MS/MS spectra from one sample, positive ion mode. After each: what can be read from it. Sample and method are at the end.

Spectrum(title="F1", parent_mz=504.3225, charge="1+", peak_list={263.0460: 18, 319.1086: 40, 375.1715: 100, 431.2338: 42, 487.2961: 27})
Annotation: Tentatively CC(C)(C)c1cc2c(c(C(C)(C)C)c1)OP(=O)(O)Oc1c(cc(C(C)(C)C)cc1C(C)(C)C)C2 (C29H43O4P, [M+NH4]+). Elutes at 397 s.
Peaks:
- 263.0460 C13H12O4P+
- 319.1086 C17H20O4P+
- 375.1715 C21H28O4P+
- 431.2338 C25H36O4P+ (C4H11N lost)
- 487.2961 C29H44O4P+ (NH3 lost)
Candidates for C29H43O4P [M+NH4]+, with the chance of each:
- CC(C)(C)c1cc2c(c(C(C)(C)C)c1)OP(=O)(O)Oc1c(cc(C(C)(C)C)cc1C(C)(C)C)C2 (0.63)
- not listed (0.37)

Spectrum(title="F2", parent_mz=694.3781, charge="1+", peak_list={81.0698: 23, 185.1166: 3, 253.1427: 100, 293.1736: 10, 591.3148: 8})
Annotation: Best ion formula, uncertain: C36H56NO12+. Elutes at 397 s.
Peaks:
- 81.0698 C6H9+
- 253.1427 C14H21O4+
- 293.1736 C17H25O4+
- 591.3148 C32H47O10+
Candidates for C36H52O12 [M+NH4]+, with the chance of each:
- O=C(O)C1CCC(C(=O)OC2CCC(OC(=O)C3CCC(C(=O)OC4CCC(OC(=O)C5CCC(C(=O)O)CC5)CC4)CC3)CC2)CC1 (0.42)
- not listed (0.58)

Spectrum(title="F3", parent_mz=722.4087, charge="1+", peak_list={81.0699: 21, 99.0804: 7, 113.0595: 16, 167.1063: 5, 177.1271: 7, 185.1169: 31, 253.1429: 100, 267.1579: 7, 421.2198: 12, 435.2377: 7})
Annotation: Formula candidates: C38H60NO12+ (score 0.77, explains 94%). If right, neutral C38H56O12, [M+NH4]+. Under C38H60NO12+: peaks explained: 435.2377 C24H35O7+, 421.2198 C23H33O7+, 267.1579 C15H23O4+, 253.1429 C14H21O4+, 185.1169 C10H17O3+, 177.1271 C12H17O+, 167.1063 C10H15O2+, 113.0595 C6H9O2+, 99.0804 C6H11O+, 81.0699 C6H9+. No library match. Elutes at 399 s.

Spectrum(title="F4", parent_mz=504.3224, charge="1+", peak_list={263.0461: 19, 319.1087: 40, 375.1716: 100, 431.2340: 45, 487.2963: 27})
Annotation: Tentatively CC(C)(C)c1cc2c(c(C(C)(C)C)c1)OP(=O)(O)Oc1c(cc(C(C)(C)C)cc1C(C)(C)C)C2 (C29H43O4P, [M+NH4]+). Elutes at 402 s.
Peaks:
- 263.0461 C13H12O4P+
- 319.1087 C17H20O4P+
- 375.1716 C21H28O4P+
- 431.2340 C25H36O4P+ (C4H11N lost)
- 487.2963 C29H44O4P+ (NH3 lost)
Candidates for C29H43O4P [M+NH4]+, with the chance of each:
- CC(C)(C)c1cc2c(c(C(C)(C)C)c1)OP(=O)(O)Oc1c(cc(C(C)(C)C)cc1C(C)(C)C)C2 (0.63)
- not listed (0.37)

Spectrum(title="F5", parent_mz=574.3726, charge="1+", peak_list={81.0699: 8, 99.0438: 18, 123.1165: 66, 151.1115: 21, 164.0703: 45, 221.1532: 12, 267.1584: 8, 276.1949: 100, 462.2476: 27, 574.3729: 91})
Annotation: Ion C33H52NO7+, likely [M+H]+ of C33H51NO7; structure open. Elutes at 408 s.
Peaks:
- 81.0699 C6H9+
- 99.0438 C5H7O2+
- 123.1165 C9H15+
- 151.1115 C10H15O+
- 164.0703 C9H10NO2+
- 221.1532 C14H21O2+
- 267.1584 C15H23O4+
- 276.1949 C17H26NO2+
- 462.2476 C25H36NO7+
- 574.3729 C33H52NO7+ (precursor)

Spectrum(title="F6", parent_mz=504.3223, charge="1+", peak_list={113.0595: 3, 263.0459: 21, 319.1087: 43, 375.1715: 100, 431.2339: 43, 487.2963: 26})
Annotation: Tentatively CC(C)(C)c1cc2c(c(C(C)(C)C)c1)OP(=O)(O)Oc1c(cc(C(C)(C)C)cc1C(C)(C)C)C2 (C29H43O4P, [M+NH4]+). Elutes at 408 s.
Peaks:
- 263.0459 C13H12O4P+
- 319.1087 C17H20O4P+
- 375.1715 C21H28O4P+
- 431.2339 C25H36O4P+ (C4H11N lost)
- 487.2963 C29H44O4P+ (NH3 lost)
Candidates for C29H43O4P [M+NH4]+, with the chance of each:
- CC(C)(C)c1cc2c(c(C(C)(C)C)c1)OP(=O)(O)Oc1c(cc(C(C)(C)C)cc1C(C)(C)C)C2 (0.63)
- not listed (0.37)

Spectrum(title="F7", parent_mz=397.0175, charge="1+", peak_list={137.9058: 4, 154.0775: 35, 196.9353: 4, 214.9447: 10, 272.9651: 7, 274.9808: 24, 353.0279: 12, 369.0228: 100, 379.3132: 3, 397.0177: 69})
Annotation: Losses from the precursor: CO to 369.0228, CO2 to 353.0279. Formula candidates: C19H14BrN2O3+ (score 0.34, explains 85%). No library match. Elutes at 417 s.

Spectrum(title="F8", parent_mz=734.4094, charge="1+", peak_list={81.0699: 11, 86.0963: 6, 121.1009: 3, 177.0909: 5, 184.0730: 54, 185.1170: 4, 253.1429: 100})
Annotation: Formula candidates: C39H60NO12+ (score 0.54, explains 93%). Under C39H60NO12+: assigned ions: 253.1429 C14H21O4+, 185.1170 C10H17O3+, 177.0909 C11H13O2+, 86.0963 C5H12N+, 81.0699 C6H9+. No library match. Elutes at 417 s.

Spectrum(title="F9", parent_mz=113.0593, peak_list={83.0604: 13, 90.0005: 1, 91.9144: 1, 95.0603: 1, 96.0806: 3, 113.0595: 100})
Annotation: Ion C6H9O2+, likely [M+H]+ of C6H8O2; structure open. Elutes at 421 s.

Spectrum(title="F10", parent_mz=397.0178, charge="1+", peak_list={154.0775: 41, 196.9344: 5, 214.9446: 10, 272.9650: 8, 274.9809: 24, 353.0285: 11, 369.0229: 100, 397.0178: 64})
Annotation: Losses from the precursor: CO to 369.0229, CO2 to 353.0285. Formula candidates: C16H15BrFN2O4+ (score 0.09, explains 93%). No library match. Elutes at 423 s.

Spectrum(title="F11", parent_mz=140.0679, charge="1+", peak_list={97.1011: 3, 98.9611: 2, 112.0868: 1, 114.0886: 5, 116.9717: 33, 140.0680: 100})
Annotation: Reads as inorganic or metal-containing ion. This scan alone may not settle the call. Elutes at 424 s.

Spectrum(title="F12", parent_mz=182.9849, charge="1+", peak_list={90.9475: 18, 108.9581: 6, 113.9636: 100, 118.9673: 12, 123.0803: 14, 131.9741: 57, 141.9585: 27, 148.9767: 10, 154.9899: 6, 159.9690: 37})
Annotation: Reads as inorganic or metal-containing ion. Elutes at 425 s.

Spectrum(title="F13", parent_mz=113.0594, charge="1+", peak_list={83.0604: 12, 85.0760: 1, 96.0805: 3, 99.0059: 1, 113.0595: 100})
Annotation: Best ion formula, uncertain: C6H9O2+. This scan alone may not settle the call. Elutes at 427 s.

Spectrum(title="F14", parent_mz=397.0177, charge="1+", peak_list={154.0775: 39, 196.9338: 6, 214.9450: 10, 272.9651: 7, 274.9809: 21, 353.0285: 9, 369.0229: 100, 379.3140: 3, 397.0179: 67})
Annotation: Losses from the precursor: CO to 369.0229. Formula candidates: C19H14BrN2O3+ (score 0.14, explains 91%). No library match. Elutes at 435 s.

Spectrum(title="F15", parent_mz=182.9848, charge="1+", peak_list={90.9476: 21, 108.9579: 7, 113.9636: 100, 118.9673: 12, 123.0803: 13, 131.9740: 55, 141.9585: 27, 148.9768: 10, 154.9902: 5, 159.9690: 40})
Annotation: Reads as inorganic or metal-containing ion. Elutes at 436 s.

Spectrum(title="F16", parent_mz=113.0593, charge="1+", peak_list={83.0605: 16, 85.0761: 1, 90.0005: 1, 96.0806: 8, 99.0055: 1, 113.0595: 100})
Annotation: Ion C6H9O2+, likely [M+H]+ of C6H8O2; structure open. Elutes at 441 s.

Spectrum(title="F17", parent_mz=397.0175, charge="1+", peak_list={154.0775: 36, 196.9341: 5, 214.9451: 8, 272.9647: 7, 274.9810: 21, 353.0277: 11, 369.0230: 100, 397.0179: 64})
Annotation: Losses from the precursor: CO to 369.0230, CO2 to 353.0277. Formula candidates: C19H14BrN2O3+ (score 0.34, explains 87%). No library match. Elutes at 442 s.

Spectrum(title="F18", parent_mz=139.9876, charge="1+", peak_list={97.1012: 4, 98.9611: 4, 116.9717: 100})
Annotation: Reads as inorganic or metal-containing ion. Elutes at 443 s.

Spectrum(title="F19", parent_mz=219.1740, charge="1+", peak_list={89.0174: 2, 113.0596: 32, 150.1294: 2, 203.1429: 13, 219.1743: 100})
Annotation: Composition C15H23O+; not identified further. This scan alone may not settle the call. Elutes at 445 s.

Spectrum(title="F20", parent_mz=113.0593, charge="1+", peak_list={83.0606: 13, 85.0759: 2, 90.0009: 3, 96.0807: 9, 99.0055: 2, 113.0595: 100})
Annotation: Ion C6H9O2+, likely [M+H]+ of C6H8O2; structure open. Elutes at 446 s.

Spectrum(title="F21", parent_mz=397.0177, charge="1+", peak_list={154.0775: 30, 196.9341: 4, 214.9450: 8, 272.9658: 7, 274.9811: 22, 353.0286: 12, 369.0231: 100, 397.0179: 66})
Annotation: Losses from the precursor: CO to 369.0231, CO2 to 353.0286. Formula candidates: C16H15BrFN2O4+ (score 0.09, explains 97%). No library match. Elutes at 448 s.

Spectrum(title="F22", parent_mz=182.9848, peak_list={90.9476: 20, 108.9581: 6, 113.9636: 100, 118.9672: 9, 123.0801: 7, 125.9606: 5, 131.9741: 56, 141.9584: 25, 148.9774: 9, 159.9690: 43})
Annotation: Reads as inorganic or metal-containing ion. Elutes at 449 s.

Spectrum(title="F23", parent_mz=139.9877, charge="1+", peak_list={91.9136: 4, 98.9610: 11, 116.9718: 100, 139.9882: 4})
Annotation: Reads as inorganic or metal-containing ion. This scan alone may not settle the call. Elutes at 453 s.

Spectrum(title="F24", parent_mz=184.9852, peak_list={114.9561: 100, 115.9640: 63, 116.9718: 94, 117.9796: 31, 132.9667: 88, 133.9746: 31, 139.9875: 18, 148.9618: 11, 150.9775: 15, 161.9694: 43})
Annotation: Reads as inorganic or metal-containing ion. Elutes at 454 s.

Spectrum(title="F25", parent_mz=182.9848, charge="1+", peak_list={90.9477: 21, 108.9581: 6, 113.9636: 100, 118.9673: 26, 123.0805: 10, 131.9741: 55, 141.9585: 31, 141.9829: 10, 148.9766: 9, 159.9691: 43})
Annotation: Reads as inorganic or metal-containing ion. Elutes at 456 s.

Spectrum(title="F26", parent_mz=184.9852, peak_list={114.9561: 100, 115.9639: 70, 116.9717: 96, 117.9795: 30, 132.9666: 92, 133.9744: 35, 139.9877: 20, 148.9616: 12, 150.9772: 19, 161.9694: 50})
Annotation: Reads as inorganic or metal-containing ion. Elutes at 462 s.

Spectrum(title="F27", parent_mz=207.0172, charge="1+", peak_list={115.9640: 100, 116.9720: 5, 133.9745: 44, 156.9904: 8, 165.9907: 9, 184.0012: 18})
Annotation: Reads as inorganic or metal-containing ion. This scan alone may not settle the call. Elutes at 463 s.

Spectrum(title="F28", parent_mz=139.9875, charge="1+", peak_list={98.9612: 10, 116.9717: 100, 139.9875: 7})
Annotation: Reads as inorganic or metal-containing ion. Elutes at 464 s.

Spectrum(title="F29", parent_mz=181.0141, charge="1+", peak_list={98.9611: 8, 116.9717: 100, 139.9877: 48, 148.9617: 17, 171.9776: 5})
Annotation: Reads as inorganic or metal-containing ion. Elutes at 465 s.

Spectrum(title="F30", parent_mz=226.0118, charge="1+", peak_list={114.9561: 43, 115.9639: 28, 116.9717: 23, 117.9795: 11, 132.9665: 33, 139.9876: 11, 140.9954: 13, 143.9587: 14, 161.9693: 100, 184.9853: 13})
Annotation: Reads as inorganic or metal-containing ion. Elutes at 467 s.

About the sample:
Species: Homo sapiens
Mass spectrometer: Q Exactive
Preparation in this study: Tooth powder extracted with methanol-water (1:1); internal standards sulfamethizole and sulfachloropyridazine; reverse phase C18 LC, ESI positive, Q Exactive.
Run details: clinical group: no disease reported; method: C18 reverse phase, ESI positive, Q Exactive; extract: methanol-water (1:1); material: tooth powder
Project: phase2 1000 teeth
Accession: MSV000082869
